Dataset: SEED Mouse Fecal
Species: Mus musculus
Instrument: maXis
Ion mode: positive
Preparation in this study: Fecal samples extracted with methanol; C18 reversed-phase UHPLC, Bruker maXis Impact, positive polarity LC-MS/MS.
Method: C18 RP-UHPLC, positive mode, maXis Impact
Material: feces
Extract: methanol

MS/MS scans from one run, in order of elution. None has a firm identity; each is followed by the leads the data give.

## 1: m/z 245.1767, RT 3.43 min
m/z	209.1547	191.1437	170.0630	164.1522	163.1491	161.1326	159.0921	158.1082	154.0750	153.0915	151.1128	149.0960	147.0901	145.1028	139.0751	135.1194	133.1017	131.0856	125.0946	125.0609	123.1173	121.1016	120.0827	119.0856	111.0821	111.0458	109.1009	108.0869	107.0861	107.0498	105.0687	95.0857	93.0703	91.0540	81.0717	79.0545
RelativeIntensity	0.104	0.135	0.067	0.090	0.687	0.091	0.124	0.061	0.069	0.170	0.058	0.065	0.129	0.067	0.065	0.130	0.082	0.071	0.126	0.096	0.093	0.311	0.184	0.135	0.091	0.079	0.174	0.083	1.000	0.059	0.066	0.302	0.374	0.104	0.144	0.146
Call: Neutral losses: 2 H2O to 209.1547. Low-mass fragments fit 159.0921 C10H11N2+, 123.1173 C9H15+, 95.0857 C7H11+. Candidate ion formulas, none certain: C13H25O4+, score 0.12; C14H21N4+, score 0.10. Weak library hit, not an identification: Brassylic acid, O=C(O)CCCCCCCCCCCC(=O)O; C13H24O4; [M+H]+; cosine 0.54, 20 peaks.

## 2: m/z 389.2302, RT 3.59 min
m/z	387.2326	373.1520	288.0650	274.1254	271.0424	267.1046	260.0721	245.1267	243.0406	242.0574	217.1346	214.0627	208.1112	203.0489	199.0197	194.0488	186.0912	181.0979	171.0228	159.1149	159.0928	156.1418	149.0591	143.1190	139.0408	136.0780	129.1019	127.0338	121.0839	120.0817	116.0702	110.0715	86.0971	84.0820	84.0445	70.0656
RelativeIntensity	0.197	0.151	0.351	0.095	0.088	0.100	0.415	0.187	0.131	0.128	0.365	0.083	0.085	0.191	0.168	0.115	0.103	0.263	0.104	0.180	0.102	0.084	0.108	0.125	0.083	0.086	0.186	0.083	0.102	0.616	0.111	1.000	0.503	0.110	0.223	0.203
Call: Low-mass fragments fit 143.1190 C7H15N2O+, 120.0817 C8H10N+, 116.0702 C5H10NO2+, 86.0971 C5H12N+, 84.0820 C5H10N+, 84.0445 C4H6NO+, 70.0656 C4H8N+. Formula: undetermined. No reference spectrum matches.

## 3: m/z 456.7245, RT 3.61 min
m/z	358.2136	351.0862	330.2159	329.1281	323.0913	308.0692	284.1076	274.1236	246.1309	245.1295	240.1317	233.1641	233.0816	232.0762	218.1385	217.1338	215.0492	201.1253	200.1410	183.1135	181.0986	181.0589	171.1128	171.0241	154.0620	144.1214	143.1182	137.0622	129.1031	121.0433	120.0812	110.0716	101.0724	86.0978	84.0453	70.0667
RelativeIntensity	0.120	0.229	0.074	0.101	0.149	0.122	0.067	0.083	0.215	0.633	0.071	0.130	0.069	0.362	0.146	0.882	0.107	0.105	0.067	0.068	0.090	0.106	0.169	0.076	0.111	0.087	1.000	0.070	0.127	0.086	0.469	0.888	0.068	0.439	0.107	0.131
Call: Low-mass fragments fit 120.0812 C8H10N+, 101.0724 C4H9N2O+, 86.0978 C5H12N+, 84.0453 C4H6NO+. Formula: undetermined. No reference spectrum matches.

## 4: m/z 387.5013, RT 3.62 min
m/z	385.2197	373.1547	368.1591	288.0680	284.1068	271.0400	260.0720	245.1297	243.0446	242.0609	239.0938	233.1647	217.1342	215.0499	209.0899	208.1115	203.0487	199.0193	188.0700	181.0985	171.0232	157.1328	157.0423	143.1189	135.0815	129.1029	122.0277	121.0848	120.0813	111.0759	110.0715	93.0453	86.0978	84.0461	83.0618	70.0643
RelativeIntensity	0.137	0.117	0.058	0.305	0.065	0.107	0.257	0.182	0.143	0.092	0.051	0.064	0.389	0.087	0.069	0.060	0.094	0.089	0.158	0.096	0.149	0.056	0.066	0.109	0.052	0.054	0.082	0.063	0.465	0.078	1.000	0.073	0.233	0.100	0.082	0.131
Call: Low-mass fragments fit 143.1189 C7H15N2O+, 135.0815 C9H11O+, 120.0813 C8H10N+, 86.0978 C5H12N+, 83.0618 C4H7N2+, 70.0643 C4H8N+. Formula: undetermined. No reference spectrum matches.

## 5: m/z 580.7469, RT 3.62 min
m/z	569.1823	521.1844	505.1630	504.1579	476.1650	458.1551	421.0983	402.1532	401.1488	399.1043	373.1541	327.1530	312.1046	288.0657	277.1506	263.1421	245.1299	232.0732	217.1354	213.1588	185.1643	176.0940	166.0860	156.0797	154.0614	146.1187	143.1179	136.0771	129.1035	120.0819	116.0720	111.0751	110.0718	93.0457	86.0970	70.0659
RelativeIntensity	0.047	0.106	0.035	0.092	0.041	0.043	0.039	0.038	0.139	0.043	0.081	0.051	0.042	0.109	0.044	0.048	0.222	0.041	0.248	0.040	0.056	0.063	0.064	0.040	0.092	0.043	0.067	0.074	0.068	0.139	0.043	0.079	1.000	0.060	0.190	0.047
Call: Low-mass fragments fit 136.0771 C8H10NO+, 129.1035 C6H13N2O+, 120.0819 C8H10N+, 86.0970 C5H12N+. Formula: undetermined. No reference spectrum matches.

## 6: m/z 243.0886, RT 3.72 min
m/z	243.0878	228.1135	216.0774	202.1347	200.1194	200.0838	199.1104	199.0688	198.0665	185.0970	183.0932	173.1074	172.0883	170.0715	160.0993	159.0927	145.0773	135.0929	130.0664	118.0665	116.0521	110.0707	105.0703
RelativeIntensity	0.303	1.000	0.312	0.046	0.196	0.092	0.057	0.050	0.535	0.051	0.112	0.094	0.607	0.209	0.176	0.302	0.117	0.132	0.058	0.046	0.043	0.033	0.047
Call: The ion is C12H11N4O2+. Confidence 0.98.
Peak assignments: 243.0878 = C12H11N4O2+ (precursor); 216.0774 = C11H10N3O2+; 200.0838 = C11H10N3O+; 198.0665 = C11H8N3O+; 172.0883 = C10H10N3+; 170.0715 = C10H8N3+; 159.0927 = C10H11N2+; 145.0773 = C9H9N2+; 130.0664 = C9H8N+; 118.0665 = C8H8N+; 105.0703 = C8H9+

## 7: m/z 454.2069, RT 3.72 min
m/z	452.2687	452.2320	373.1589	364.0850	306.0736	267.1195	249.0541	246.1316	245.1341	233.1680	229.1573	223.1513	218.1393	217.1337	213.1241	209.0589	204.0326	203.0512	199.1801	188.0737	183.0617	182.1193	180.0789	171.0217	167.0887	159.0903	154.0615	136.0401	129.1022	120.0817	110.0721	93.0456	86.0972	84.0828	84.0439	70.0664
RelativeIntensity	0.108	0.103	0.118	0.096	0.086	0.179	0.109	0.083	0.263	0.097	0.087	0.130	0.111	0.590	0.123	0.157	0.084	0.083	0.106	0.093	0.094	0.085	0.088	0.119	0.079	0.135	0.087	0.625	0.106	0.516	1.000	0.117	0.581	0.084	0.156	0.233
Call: Low-mass fragments fit 120.0817 C8H10N+, 86.0972 C5H12N+, 70.0664 C4H8N+. Formula: undetermined. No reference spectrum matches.

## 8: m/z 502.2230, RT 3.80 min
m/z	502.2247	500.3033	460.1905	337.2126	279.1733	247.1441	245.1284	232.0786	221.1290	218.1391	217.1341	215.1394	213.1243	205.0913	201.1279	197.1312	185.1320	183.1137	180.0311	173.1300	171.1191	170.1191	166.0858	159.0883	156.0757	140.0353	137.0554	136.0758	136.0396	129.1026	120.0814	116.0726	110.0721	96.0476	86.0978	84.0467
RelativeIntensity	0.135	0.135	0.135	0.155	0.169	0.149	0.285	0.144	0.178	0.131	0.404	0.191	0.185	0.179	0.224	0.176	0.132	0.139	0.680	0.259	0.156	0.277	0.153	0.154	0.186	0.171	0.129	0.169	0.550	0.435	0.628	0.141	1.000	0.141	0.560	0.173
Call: Low-mass fragments fit 170.1191 C9H16NO2+, 140.0353 C6H6NO3+, 120.0814 C8H10N+, 86.0978 C5H12N+. Formula: undetermined. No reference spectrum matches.

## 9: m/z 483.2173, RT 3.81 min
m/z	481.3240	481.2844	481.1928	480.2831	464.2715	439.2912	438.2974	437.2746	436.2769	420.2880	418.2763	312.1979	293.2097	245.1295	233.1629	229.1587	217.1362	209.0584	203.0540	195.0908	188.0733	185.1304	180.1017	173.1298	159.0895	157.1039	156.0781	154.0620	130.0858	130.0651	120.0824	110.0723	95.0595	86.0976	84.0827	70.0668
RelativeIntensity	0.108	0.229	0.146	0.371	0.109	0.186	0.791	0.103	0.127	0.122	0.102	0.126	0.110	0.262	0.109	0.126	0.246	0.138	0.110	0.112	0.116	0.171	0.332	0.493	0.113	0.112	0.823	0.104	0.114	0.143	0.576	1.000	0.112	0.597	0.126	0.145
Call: Low-mass fragments fit 130.0651 C9H8N+, 120.0824 C8H10N+, 86.0976 C5H12N+. Formula: undetermined. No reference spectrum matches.

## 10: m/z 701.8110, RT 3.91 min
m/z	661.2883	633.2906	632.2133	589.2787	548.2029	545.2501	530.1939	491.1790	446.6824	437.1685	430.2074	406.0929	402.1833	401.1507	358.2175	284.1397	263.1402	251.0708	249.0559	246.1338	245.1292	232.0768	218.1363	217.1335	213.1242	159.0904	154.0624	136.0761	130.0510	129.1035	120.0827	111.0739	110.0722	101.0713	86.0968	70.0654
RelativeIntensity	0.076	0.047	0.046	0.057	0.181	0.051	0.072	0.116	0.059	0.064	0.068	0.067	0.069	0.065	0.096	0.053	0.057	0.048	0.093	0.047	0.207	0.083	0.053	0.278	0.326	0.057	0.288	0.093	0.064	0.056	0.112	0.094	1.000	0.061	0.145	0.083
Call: Low-mass fragments fit 130.0510 C5H8NO3+, 129.1035 C6H13N2O+, 101.0713 C4H9N2O+, 86.0968 C5H12N+, 70.0654 C4H8N+. Formula: undetermined. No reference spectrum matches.

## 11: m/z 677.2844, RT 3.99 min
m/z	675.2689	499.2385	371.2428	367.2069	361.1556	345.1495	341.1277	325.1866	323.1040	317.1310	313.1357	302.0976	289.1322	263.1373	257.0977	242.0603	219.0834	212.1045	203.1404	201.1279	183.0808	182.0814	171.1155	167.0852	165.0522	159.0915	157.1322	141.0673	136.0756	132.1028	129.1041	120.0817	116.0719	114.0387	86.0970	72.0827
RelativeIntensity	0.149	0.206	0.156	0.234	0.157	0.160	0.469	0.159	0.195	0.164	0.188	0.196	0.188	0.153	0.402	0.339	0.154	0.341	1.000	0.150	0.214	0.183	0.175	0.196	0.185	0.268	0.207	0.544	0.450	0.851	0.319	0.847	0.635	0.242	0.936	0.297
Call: Low-mass fragments fit 120.0817 C8H10N+, 116.0719 C5H10NO2+, 86.0970 C5H12N+. Formula: undetermined. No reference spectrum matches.

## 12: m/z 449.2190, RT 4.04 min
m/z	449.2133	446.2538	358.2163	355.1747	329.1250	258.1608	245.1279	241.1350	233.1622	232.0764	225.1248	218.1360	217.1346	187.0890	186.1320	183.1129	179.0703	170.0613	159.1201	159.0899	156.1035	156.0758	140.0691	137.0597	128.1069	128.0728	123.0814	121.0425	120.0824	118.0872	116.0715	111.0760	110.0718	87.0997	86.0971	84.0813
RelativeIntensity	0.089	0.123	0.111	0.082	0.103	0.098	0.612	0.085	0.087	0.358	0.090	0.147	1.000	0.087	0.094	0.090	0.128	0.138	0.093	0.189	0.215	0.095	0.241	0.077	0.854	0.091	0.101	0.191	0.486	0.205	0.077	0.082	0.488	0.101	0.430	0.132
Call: Low-mass fragments fit 156.1035 C8H14NO2+, 120.0824 C8H10N+, 118.0872 C5H12NO2+, 116.0715 C5H10NO2+, 86.0971 C5H12N+, 84.0813 C5H10N+. Candidate ion formulas, none certain: C25H29N4O4+, score 0.16. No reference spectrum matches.

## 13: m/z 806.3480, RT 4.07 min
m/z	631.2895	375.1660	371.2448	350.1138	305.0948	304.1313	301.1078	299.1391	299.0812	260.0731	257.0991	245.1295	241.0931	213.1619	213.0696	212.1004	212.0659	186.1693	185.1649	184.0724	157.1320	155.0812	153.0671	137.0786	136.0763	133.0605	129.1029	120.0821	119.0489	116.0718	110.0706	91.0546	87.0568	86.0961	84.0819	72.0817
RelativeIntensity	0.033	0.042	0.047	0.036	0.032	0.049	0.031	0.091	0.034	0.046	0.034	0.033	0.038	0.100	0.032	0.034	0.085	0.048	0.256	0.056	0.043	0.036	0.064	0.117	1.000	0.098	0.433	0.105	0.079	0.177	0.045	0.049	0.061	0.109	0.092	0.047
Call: Low-mass fragments fit 120.0821 C8H10N+, 116.0718 C5H10NO2+, 87.0568 C3H7N2O+, 86.0961 C5H12N+, 84.0819 C5H10N+. Formula: undetermined. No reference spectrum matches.

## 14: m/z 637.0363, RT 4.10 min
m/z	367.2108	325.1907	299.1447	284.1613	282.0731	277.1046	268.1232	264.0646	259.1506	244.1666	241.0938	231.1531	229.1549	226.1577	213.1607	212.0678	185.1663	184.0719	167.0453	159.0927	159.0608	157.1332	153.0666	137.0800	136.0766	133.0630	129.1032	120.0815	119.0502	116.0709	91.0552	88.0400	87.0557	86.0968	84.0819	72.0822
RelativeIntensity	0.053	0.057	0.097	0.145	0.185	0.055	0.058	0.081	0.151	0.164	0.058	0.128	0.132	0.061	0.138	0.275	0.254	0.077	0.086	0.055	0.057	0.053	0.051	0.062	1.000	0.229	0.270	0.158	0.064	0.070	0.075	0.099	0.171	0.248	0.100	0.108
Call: Low-mass fragments fit 120.0815 C8H10N+, 116.0709 C5H10NO2+, 91.0552 C7H7+, 88.0400 C3H6NO2+, 87.0557 C3H7N2O+, 86.0968 C5H12N+, 84.0819 C5H10N+, 72.0822 C4H10N+. Formula: undetermined. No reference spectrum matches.

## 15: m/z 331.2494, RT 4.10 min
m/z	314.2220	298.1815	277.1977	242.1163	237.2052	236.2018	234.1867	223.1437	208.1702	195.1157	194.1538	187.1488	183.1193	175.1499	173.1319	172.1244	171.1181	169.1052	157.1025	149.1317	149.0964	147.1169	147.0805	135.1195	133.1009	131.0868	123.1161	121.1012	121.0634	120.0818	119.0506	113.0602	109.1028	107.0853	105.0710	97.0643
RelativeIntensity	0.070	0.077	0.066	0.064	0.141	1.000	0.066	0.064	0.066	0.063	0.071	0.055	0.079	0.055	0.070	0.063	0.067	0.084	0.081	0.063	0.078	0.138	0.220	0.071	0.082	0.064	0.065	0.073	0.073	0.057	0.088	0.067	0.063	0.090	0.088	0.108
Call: Candidate ion formulas, none certain: C19H31N4O+, score 0.62. Top candidate: [M+H]+ of C19H30N4O. Assuming C19H31N4O+: fragments: 314.2220 C19H28N3O+, 236.2018 C15H26NO+, 234.1867 C15H24NO+, 208.1702 C13H22NO+, 194.1538 C12H20NO+, 187.1488 C14H19+, 175.1499 C13H19+, 173.1319 C13H17+, 171.1181 C13H15+, 157.1025 C12H13+, 149.0964 C10H13O+, 147.1169 C11H15+, 147.0805 C10H11O+, 133.1009 C10H13+, 131.0868 C10H11+, 123.1161 C9H15+, 121.1012 C9H13+, 120.0818 C8H10N+, 119.0506 C8H7O+, 107.0853 C8H11+, 105.0710 C8H9+, 97.0643 C6H9O+. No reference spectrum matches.
